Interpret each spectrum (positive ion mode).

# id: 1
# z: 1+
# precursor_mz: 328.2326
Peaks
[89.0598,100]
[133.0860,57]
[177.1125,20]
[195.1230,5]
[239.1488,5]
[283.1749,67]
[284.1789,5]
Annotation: [M+NH4]+ of C14H30O7; best candidate, uncertain: CCOCCOCCOCCOCCOCCOCCO. Likely class: Organooxygen compounds. RT 95 s.
Peak assignments: 89.0598: C4H9O2+; 133.0860: C6H13O3+ (C8H21NO4 lost); 177.1125: C8H17O4+ (C6H17NO3 lost); 195.1230: C8H19O5+ (C6H15NO2 lost); 239.1488: C10H23O6+ (C4H11NO lost); 283.1749: C12H27O7+ (C2H7N lost)
Ranked candidates for C14H30O7 [M+NH4]+: CCOCCOCCOCCOCCOCCOCCO 0.62; none of these 0.38

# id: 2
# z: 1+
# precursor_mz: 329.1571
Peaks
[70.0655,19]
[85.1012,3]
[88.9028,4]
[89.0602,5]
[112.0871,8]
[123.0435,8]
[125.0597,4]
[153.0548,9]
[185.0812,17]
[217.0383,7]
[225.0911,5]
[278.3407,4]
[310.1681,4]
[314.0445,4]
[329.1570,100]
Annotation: Low-mass fragments fit 125.0597 C7H9O2+, 112.0871 C5H10N3+, 89.0602 C4H9O2+, 85.1012 C6H13+, 70.0655 C4H8N+. Commonly read as 89.0602 (polyethylene glycol unit), 70.0655 (proline immonium), though other structures fit. RT 113 s.

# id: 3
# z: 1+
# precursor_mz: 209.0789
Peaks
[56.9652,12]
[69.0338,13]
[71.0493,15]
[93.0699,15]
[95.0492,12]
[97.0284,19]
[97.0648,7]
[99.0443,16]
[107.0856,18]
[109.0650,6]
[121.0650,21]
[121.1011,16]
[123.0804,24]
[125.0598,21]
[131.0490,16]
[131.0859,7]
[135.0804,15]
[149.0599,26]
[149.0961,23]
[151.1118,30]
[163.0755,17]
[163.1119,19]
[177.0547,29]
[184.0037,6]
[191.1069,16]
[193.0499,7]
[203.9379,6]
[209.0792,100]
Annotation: Low-mass fragments fit 149.0961 C10H13O+, 135.0804 C9H11O+, 125.0598 C7H9O2+, 123.0804 C8H11O+, 121.1011 C9H13+, 109.0650 C7H9O+, 107.0856 C8H11+, 99.0443 C5H7O2+, 97.0648 C6H9O+, 97.0284 C5H5O2+, 95.0492 C6H7O+, 93.0699 C7H9+, 71.0493 C4H7O+, 69.0338 C4H5O+. RT 111 s.

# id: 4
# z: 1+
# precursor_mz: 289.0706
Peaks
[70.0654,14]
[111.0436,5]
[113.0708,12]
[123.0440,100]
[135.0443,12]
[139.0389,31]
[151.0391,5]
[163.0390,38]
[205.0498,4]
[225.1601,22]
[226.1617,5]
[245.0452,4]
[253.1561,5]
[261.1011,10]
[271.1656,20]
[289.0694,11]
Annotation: Low-mass fragments fit 139.0389 C7H7O3+, 123.0440 C7H7O2+, 113.0708 C5H9N2O+, 70.0654 C4H8N+. RT 105 s.

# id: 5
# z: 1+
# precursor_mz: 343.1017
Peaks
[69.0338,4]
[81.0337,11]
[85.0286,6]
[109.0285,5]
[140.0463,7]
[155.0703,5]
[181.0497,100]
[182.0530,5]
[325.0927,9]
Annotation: [M+H-H2O]+ of C15H20O10; a weak lead is COc1cc(C(=O)OCC2OC(O)C(O)C(O)C2O)cc(OC)c1O or something close to it. Likely class: Tannins. RT 96 s.
Peak assignments: 69.0338: C4H5O+; 81.0337: C5H5O+; 85.0286: C4H5O2+; 109.0285: C6H5O2+; 155.0703: C8H11O3+ (C7H8O6 lost); 181.0497: C9H9O4+ (C6H10O5 lost); 325.0927: C15H17O8+ (H2O lost)
Ranked candidates for C15H20O10 [M+H-H2O]+: COc1cc(C(=O)OCC2OC(O)C(O)C(O)C2O)cc(OC)c1O 0.36; Benzoic acid + 1O, 2MeO, O-Hex, COc1cc(C(=O)OC2OC(CO)C(O)C(O)C2O)cc(OC)c1O 0.05; none of these 0.59

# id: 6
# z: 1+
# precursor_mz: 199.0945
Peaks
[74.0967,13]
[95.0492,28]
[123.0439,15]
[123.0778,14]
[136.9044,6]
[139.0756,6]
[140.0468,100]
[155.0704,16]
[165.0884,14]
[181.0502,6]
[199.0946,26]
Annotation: Low-mass fragments fit 155.0704 C8H11O3+, 123.0439 C7H7O2+. RT 100 s.

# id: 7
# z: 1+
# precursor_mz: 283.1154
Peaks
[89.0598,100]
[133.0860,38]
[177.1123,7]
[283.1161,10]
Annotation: Tentative composition C12H20NaO6+. The call may need more than this one scan. RT 99 s.
Peak assignments: 89.0598: C4H9O2+ (C8H11NaO4 lost); 133.0860: C6H13O3+ (C6H7NaO3 lost); 177.1123: C8H17O4+ (C4H3NaO2 lost); 283.1161: C12H20NaO6+ precursor

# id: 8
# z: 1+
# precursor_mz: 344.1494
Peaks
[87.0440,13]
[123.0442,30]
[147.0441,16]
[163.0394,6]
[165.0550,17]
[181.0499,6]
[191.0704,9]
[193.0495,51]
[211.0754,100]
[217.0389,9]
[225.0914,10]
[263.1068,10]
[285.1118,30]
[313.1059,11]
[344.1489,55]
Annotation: Reads as calcium adduct ion (CaC13H26N3O5+). RT 110 s.

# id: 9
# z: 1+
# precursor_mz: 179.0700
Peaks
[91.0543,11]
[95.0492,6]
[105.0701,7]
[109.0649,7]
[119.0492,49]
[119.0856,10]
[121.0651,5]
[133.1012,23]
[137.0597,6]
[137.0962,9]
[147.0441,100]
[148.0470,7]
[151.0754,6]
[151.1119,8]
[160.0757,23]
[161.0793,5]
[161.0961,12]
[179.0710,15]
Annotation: [M+H]+ of C10H10O3; a weak lead is Methyl 4-hydroxycinnamate, COC(=O)C=Cc1ccc(O)cc1 or something close to it. RT 111 s.
Peak assignments: 91.0543: C7H7+ (C3H4O3 lost); 95.0492: C6H7O+ (C4H4O2 lost); 105.0701: C8H9+ (C2H2O3 lost); 109.0649: C7H9O+ (C3H2O2 lost); 119.0492: C8H7O+ (C2H4O2 lost); 121.0651: C8H9O+ (C2H2O2 lost); 137.0597: C8H9O2+ (C2H2O lost); 147.0441: C9H7O2+ (CH4O lost); 151.0754: C9H11O2+ (CO lost); 179.0710: C10H11O3+ precursor
Ranked candidates for C10H10O3 [M+H]+: Methyl 4-hydroxycinnamate, COC(=O)C=Cc1ccc(O)cc1 0.39; Coniferyl aldehyde, COc1cc(C=CC=O)ccc1O 0.07; none of these 0.54

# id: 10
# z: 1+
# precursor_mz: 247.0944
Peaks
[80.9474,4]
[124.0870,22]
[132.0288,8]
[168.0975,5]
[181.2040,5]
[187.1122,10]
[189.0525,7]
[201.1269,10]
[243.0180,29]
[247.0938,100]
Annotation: The ion is C12H16NaO4+. A better scan would help confirm this. RT 111 s.

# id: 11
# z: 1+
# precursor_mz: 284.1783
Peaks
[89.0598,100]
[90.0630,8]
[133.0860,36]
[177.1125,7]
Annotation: [M+H]+ of C12H26O7, probably Hexaethylene glycol, OCCOCCOCCOCCOCCOCCO. The selected precursor is its M+1 isotope peak. RT 97 s.

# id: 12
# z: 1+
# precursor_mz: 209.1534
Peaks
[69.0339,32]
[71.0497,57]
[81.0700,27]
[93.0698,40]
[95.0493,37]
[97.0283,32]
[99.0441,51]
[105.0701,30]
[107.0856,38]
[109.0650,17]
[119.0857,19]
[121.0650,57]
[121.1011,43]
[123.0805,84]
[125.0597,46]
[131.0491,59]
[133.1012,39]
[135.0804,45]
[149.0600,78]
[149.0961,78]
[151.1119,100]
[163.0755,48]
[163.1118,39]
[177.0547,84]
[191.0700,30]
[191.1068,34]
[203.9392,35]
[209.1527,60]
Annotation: C13H21O2+; most likely C13H20O2 as [M+H]+. No structure assigned. RT 110 s.
Peak assignments: 69.0339: C4H5O+ (C9H16O lost); 71.0497: C4H7O+ (C9H14O lost); 81.0700: C6H9+ (C7H12O2 lost); 93.0698: C7H9+ (C6H12O2 lost); 95.0493: C6H7O+ (C7H14O lost); 97.0283: C5H5O2+ (C8H16 lost); 99.0441: C5H7O2+ (C8H14 lost); 105.0701: C8H9+ (C5H12O2 lost); 107.0856: C8H11+ (C5H10O2 lost); 109.0650: C7H9O+ (C6H12O lost); 119.0857: C9H11+ (C4H10O2 lost); 121.0650: C8H9O+ (C5H12O lost); 121.1011: C9H13+ (C4H8O2 lost); 123.0805: C8H11O+ (C5H10O lost); 125.0597: C7H9O2+ (C6H12 lost); 133.1012: C10H13+ (C3H8O2 lost); 135.0804: C9H11O+ (C4H10O lost); 149.0961: C10H13O+ (C3H8O lost); 151.1119: C10H15O+ (C3H6O lost); 163.1118: C11H15O+ (C2H6O lost); 209.1527: C13H21O2+ precursor

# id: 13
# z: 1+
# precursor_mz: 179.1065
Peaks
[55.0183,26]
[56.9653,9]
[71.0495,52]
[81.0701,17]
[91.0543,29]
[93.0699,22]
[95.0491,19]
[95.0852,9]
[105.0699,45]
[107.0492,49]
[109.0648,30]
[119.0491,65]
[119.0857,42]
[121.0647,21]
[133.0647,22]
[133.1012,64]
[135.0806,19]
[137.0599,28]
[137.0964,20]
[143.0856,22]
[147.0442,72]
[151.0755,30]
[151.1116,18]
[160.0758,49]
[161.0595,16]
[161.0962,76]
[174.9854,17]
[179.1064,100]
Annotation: C11H15O2+; most likely C11H14O2 as [M+H]+. No structure assigned. RT 102 s.
Peak assignments: 55.0183: C3H3O+ (C8H12O lost); 71.0495: C4H7O+ (C7H8O lost); 81.0701: C6H9+ (C5H6O2 lost); 91.0543: C7H7+ (C4H8O2 lost); 93.0699: C7H9+ (C4H6O2 lost); 95.0491: C6H7O+ (C5H8O lost); 95.0852: C7H11+ (C4H4O2 lost); 105.0699: C8H9+ (C3H6O2 lost); 107.0492: C7H7O+ (C4H8O lost); 109.0648: C7H9O+ (C4H6O lost); 119.0491: C8H7O+ (C3H8O lost); 119.0857: C9H11+ (C2H4O2 lost); 121.0647: C8H9O+ (C3H6O lost); 133.0647: C9H9O+ (C2H6O lost); 133.1012: C10H13+ (CH2O2 lost); 135.0806: C9H11O+ (C2H4O lost); 137.0599: C8H9O2+ (C3H6 lost); 137.0964: C9H13O+ (C2H2O lost); 143.0856: C11H11+ (2 H2O lost); 151.0755: C9H11O2+ (C2H4 lost); 151.1116: C10H15O+ (CO lost); 161.0962: C11H13O+ (H2O lost); 179.1064: C11H15O2+ precursor

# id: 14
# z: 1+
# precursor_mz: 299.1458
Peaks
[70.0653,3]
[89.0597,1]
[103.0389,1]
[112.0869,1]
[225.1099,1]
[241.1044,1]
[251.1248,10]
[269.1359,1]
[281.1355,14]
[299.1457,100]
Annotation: Formula candidates: C11H19N6O4+, score 0.74. If right, neutral C11H18N6O4, [M+H]+. If C11H19N6O4+: fragments: 281.1355 C11H17N6O3+, 269.1359 C10H17N6O3+, 251.1248 C10H15N6O2+, 241.1044 C8H13N6O3+, 225.1099 C8H13N6O2+, 112.0869 C5H10N3+, 103.0389 C4H7O3+, 89.0597 C4H9O2+, 70.0653 C4H8N+. Losses from the precursor: H2O to 281.1355. RT 110 s.

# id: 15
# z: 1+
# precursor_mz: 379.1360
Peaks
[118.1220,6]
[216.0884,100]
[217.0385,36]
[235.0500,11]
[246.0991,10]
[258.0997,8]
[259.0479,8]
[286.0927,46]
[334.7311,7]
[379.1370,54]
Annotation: C15H19N6O6+; most likely C15H18N6O6 as [M+H]+. No structure assigned. A better scan would help confirm this. RT 112 s.
Peak assignments: 216.0884: C10H10N5O+ (C5H9NO5 lost); 246.0991: C11H12N5O2+ (C4H7NO4 lost); 258.0997: C12H12N5O2+ (C3H7NO4 lost); 286.0927: C13H12N5O3+ (C2H7NO3 lost); 379.1370: C15H19N6O6+ precursor
Ranked candidates for C15H18N6O6 [M+H]+: COC(=O)NC(C(=O)O)C(O)Cc1c(C)nc2n(C)c3nc[nH]c3c(=O)n12 (in silico) 0.18; none of these 0.82

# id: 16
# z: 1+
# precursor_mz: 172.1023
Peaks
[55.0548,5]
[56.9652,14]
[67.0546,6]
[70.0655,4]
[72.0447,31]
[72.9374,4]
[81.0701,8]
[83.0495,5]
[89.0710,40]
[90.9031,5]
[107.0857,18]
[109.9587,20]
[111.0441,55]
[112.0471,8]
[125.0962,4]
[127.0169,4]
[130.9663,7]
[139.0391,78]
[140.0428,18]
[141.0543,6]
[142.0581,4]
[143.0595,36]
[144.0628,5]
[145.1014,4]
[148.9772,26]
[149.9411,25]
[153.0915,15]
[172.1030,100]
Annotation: Unassigned. RT 102 s.

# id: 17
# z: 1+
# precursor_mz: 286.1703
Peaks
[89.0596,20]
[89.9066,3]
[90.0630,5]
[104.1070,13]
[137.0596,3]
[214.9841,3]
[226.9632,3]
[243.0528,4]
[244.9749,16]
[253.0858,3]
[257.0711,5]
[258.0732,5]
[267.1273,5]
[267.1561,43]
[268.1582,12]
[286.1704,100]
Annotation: Not annotated. RT 100 s.

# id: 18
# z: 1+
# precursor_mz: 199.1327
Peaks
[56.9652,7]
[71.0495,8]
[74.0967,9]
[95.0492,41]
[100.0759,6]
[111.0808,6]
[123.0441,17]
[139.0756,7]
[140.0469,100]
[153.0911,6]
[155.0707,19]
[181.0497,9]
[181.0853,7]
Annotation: C11H19O3+; most likely C11H18O3 as [M+H]+. No structure assigned. RT 95 s.

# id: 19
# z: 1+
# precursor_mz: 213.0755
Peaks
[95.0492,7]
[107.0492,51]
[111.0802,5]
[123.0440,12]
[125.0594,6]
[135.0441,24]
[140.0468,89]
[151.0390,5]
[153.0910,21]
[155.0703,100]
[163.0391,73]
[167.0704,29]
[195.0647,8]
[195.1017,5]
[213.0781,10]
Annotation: [M+H]+ of C10H12O5, probably Danielone, COc1cc(C(=O)CO)cc(OC)c1O. Likely class: Organooxygen compounds. RT 109 s.
Peak assignments: 95.0492: C6H7O+ (C4H6O4 lost); 107.0492: C7H7O+ (C3H6O4 lost); 111.0802: C7H11O+ (C3H2O4 lost); 123.0440: C7H7O2+ (C3H6O3 lost); 125.0594: C7H9O2+ (C3H4O3 lost); 135.0441: C8H7O2+ methylenedioxybenzyl or methoxybenzoyl; 140.0468: C7H8O3+•; 151.0390: C8H7O3+ (C2H6O2 lost); 155.0703: C8H11O3+ (*c1cc(OC)c(O)c(OC)c1); 163.0391: C9H7O3+ (CH6O2 lost); 167.0704: C9H11O3+ (CH2O2 lost); 195.0647: C10H11O4+ (H2O lost); 213.0781: C10H13O5+ precursor
Ranked candidates for C10H12O5 [M+H]+: Danielone, COc1cc(C(=O)CO)cc(OC)c1O 0.74; none of these 0.26

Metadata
Instrument: Q Exactive
Study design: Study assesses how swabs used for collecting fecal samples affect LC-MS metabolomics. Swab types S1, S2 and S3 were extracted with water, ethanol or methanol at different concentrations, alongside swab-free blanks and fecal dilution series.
Method: C18 RP-UHPLC Q Exactive positive
Run type: blank
Dataset: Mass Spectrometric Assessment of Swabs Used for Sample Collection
Tags: Swab, metabolomics, GNPS, feces
